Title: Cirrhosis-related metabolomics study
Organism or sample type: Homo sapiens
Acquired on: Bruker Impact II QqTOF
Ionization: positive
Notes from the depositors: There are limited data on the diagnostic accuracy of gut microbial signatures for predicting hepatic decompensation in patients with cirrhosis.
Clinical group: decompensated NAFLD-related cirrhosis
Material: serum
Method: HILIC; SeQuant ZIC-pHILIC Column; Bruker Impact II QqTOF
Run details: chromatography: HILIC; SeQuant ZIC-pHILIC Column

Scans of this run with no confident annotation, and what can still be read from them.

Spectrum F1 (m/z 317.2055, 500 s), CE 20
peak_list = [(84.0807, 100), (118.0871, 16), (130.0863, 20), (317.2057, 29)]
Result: Likely formula C15H28N2O5 ([M+H]+, ion C15H29N2O5+).
Chance of each structure for C15H28N2O5 [M+H]+: 9-[[(5S)-5-amino-5-carboxypentyl]amino]-9-oxononanoic acid, NC(CCCCNC(=O)CCCCCCCC(=O)O)C(=O)O: 0.10 | 9-[[(1S)-5-amino-1-carboxypentyl]amino]-9-oxononanoic acid, NCCCCC(NC(=O)CCCCCCCC(=O)O)C(=O)O (in silico): 0.03 | not listed: 0.87
Peak assignments: 317.2057 precursor | 130.0863 C6H12NO2+ loss of C9H17NO3 | 118.0871 C5H12NO2+ loss of C10H17NO3 | 84.0807 C5H10N+

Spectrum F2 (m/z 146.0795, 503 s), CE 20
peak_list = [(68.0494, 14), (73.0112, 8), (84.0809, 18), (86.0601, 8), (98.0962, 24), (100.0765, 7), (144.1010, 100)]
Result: Ion formula probably C6H12NO3+. Much of the strong signal is not assigned to this ion.

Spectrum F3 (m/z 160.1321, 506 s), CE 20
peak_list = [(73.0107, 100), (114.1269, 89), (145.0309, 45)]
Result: The ion is C8H18NO2+. Much of the strong signal is not assigned to this ion.

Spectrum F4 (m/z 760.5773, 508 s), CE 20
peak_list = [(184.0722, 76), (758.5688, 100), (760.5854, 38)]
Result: Likely the lipid PC 34:2 (C42H80NO8P, [M+H]+). The selected precursor is its M+2 isotope peak.

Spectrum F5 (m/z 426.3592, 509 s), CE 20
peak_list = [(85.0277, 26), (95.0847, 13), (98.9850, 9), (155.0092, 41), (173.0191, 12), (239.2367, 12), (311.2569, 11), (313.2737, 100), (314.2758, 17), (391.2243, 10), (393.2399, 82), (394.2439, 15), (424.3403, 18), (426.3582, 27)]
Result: Ion formula probably C25H48NO4+. A better scan would help confirm this.

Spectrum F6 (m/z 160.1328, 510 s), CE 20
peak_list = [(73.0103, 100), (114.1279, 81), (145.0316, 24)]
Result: The ion is C8H18NO2+.

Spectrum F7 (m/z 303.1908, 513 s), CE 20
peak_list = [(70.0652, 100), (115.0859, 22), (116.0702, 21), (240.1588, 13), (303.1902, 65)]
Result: [M+H]+ of C14H26N2O5; best candidate, uncertain: 9-[[(1S)-4-amino-1-carboxybutyl]amino]-9-oxononanoic acid, NCCCC(NC(=O)CCCCCCCC(=O)O)C(=O)O. Likely class: Carboxylic acids and derivatives.
Chance of each structure for C14H26N2O5 [M+H]+: 9-[[(1S)-4-amino-1-carboxybutyl]amino]-9-oxononanoic acid, NCCCC(NC(=O)CCCCCCCC(=O)O)C(=O)O: 0.53 | not listed: 0.47
Peak assignments: 303.1902 precursor | 240.1588 C13H22NO3+ loss of CH5NO2 | 116.0702 C5H10NO2+ loss of C9H17NO3 | 115.0859 C5H11N2O+ loss of C9H16O4 | 70.0652 C4H8N+

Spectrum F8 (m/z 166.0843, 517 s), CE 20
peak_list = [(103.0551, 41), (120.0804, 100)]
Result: [M+H]+ of C9H11NO2, probably Phenylalanine, NC(Cc1ccccc1)C(=O)O. Likely class: Carboxylic acids and derivatives. A better scan would help confirm this.
Chance of each structure for C9H11NO2 [M+H]+: Phenylalanine, NC(Cc1ccccc1)C(=O)O: 0.85 | not listed: 0.15
Peak assignments: 120.0804 C8H10N+ phenylalanine immonium | 103.0551 C8H7+ loss of CH5NO2

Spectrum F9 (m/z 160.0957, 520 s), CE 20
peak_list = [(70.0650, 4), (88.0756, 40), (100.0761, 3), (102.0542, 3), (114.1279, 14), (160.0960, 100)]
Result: Likely formula C7H13NO3 ([M+H]+, ion C7H14NO3+).
Peak assignments: 160.0960 precursor | 102.0542 C4H8NO2+ loss of C3H6O | 100.0761 C5H10NO+ loss of C2H4O2 | 88.0756 C4H10NO+ loss of C3H4O2 | 70.0650 C4H8N+ loss of C3H6O3

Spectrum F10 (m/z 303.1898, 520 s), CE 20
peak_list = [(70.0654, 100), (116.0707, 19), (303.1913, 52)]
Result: [M+H]+ of C14H26N2O5; best candidate, uncertain: 9-[[(1S)-4-amino-1-carboxybutyl]amino]-9-oxononanoic acid, NCCCC(NC(=O)CCCCCCCC(=O)O)C(=O)O. Likely class: Carboxylic acids and derivatives.
Chance of each structure for C14H26N2O5 [M+H]+: 9-[[(1S)-4-amino-1-carboxybutyl]amino]-9-oxononanoic acid, NCCCC(NC(=O)CCCCCCCC(=O)O)C(=O)O: 0.53 | not listed: 0.47
Peak assignments: 303.1913 precursor | 116.0707 C5H10NO2+ loss of C9H17NO3 | 70.0654 C4H8N+

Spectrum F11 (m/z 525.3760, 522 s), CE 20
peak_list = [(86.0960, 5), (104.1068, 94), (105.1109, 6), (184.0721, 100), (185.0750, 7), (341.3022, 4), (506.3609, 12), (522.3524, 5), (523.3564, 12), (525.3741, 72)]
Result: The ion is C26H55NO7P+. Likely class: Glycerophospholipids. The selected precursor is its M+1 isotope peak.

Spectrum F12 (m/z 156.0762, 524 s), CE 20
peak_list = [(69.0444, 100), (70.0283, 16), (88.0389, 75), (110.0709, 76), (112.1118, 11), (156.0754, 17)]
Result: [M+H]+ of C6H9N3O2, probably 3-(1-Pyrazolyl)-alanine, NC(Cn1cccn1)C(=O)O. Likely class: Carboxylic acids and derivatives.
Chance of each structure for C6H9N3O2 [M+H]+: 3-(1-Pyrazolyl)-alanine, NC(Cn1cccn1)C(=O)O: 0.78 | not listed: 0.22
Peak assignments: 156.0754 precursor | 110.0709 C5H8N3+ loss of CH2O2 | 88.0389 C3H6NO2+ loss of C3H4N2 | 70.0283 C3H4NO+ loss of C3H6N2O | 69.0444 C3H5N2+ loss of C3H5NO2

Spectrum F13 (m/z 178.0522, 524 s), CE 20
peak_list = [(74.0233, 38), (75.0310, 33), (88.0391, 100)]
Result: [M+H]+ of C6H11NO3S; best candidate, uncertain: 2-amino-3-prop-2-enylsulfinylpropanoic acid, C=CC[S+]([O-])CC(N)C(=O)O.
Chance of each structure for C6H11NO3S [M+H]+: 2-amino-3-prop-2-enylsulfinylpropanoic acid, C=CC[S+]([O-])CC(N)C(=O)O: 0.70 | not listed: 0.30
Peak assignments: 88.0391 C3H6NO2+ loss of C3H6OS | 74.0233 C2H4NO2+ loss of C4H8OS

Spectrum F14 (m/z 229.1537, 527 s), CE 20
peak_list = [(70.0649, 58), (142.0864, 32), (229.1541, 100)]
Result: Ion formula probably C11H21N2O3+. A better scan would help confirm this.
Peak assignments: 229.1541 precursor | 142.0864 C7H12NO2+ loss of C4H9NO | 70.0649 C4H8N+ loss of C7H13NO3

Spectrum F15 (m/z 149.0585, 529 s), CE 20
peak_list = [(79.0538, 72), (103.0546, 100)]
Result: The ion is C9H9O2+.
Chance of each structure: 3-Isochromanone, O=C1Cc2ccccc2CO1 as [M+H]+: 0.07 | Tropic acid, O=C(O)C(CO)c1ccccc1 as [M+H-H2O]+: 0.05 | 3-phenyllactic acid, O=C(O)C(O)Cc1ccccc1 as [M+H-H2O]+: 0.05 | not listed: 0.83
Peak assignments: 103.0546 C8H7+ loss of CH2O2 | 79.0538 C6H7+ loss of C3H2O2

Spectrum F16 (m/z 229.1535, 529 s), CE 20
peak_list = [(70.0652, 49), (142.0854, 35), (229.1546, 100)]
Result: [M]+ of C11H21N2O3; best candidate, uncertain: Tmap, CC(C(=O)N1CCCC1C(=O)[O-])[N+](C)(C)C. Likely class: Carboxylic acids and derivatives. A better scan would help confirm this.
Chance of each structure for C11H20N2O3 [M]+: Tmap, CC(C(=O)N1CCCC1C(=O)[O-])[N+](C)(C)C: 0.65 | not listed: 0.35
Peak assignments: 229.1546 precursor | 142.0854 C7H12NO2+ loss of C4H9NO | 70.0652 C4H8N+ loss of C7H13NO3

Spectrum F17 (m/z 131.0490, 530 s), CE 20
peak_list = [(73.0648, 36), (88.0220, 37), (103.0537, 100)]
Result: Ion formula probably C9H7O+.
Chance of each structure for C9H8O2 [M+H-H2O]+: Cinnamic acid, O=C(O)C=Cc1ccccc1: 0.27 | not listed: 0.73
Peak assignments: 103.0537 C8H7+ loss of CO

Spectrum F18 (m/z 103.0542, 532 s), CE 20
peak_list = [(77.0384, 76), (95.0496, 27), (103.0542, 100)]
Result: The ion is C8H7+.
Peak assignments: 103.0542 precursor | 77.0384 C6H5+ loss of C2H2

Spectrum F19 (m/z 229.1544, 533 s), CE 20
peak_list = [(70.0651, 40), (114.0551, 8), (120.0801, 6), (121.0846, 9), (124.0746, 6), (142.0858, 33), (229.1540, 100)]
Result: [M]+ of C11H21N2O3; best candidate, uncertain: Tmap, CC(C(=O)N1CCCC1C(=O)[O-])[N+](C)(C)C. Likely class: Carboxylic acids and derivatives. A better scan would help confirm this.
Chance of each structure for C11H20N2O3 [M]+: Tmap, CC(C(=O)N1CCCC1C(=O)[O-])[N+](C)(C)C: 0.65 | not listed: 0.35
Peak assignments: 229.1540 precursor | 142.0858 C7H12NO2+ loss of C4H9NO | 124.0746 C7H10NO+ loss of C4H11NO2 | 121.0846 C5H13O3+ loss of C6H8N2 | 120.0801 C8H10N+ loss of C3H11NO3 | 114.0551 C5H8NO2+ loss of C6H13NO | 70.0651 C4H8N+ loss of C7H13NO3

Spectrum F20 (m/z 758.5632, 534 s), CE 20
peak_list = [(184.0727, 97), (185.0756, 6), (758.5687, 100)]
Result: Lipid PC 34:2 (C42H80NO8P, [M+H]+); chains and positions are not fixed. A better scan would help confirm this.
Peak assignments: 758.5687 precursor | 184.0727 C5H15NO4P+

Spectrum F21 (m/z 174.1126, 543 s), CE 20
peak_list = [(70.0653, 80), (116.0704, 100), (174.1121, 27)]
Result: Likely formula C8H15NO3 ([M+H]+, ion C8H16NO3+). Likely class: Carboxylic acids and derivatives.
Peak assignments: 174.1121 precursor | 116.0704 C5H10NO2+ loss of C3H6O | 70.0653 C4H8N+ loss of C4H8O3

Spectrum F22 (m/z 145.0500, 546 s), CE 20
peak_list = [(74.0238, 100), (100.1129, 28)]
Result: Ion formula probably C6H9O4+. A better scan would help confirm this. Much of the strong signal is not assigned to this ion.

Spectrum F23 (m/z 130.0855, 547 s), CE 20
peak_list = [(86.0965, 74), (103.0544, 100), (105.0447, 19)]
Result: Ion formula probably C6H12NO2+. Much of the strong signal is not assigned to this ion.

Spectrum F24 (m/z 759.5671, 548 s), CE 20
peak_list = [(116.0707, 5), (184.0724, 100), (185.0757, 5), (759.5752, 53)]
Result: Ion formula probably C42H81NO8P+. The selected precursor is its M+1 isotope peak.

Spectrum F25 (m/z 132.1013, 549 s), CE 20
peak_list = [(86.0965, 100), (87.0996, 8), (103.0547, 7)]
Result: Tentatively Leucine, CC(C)CC(N)C(=O)O or a related isomer (C6H13NO2, [M+H]+). Likely class: Carboxylic acids and derivatives.
Chance of each structure for C6H13NO2 [M+H]+: Leucine, CC(C)CC(N)C(=O)O: 0.58 | not listed: 0.42
Peak assignments: 86.0965 C5H12N+ loss of CH2O2
